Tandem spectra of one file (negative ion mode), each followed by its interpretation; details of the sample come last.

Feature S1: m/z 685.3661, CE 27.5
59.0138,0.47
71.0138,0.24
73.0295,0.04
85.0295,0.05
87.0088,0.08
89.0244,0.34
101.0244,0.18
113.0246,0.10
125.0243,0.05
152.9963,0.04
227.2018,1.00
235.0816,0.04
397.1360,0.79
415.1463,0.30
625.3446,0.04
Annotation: Assigned ions: 397.1360 C15H25O12-, 227.2018 C14H27O2-. Ion formula probably C31H57O16-.

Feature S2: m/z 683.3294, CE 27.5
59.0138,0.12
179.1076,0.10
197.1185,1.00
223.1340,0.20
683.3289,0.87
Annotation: Assigned ions: 223.1340 C13H19O3-, 197.1185 C11H17O3-. Ion formula probably C34H51O14-. (p = 0.56).

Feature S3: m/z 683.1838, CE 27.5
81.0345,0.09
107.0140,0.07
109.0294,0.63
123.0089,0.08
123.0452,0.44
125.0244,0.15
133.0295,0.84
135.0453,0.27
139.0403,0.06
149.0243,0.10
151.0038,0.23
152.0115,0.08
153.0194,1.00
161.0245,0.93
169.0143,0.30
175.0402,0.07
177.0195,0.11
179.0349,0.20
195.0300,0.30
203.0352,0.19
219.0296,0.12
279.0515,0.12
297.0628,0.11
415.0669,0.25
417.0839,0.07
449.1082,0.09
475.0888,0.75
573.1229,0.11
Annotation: Fragments: 475.0888 C22H19O12-, 161.0245 C9H5O3-, 153.0194 C7H5O4-, 133.0295 C8H5O2-. Ion formula probably C30H35O18-. (p = 0.72).

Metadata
Study organism: Alsophila spinulosa
Mass spectrometer: Q Exactive
Project: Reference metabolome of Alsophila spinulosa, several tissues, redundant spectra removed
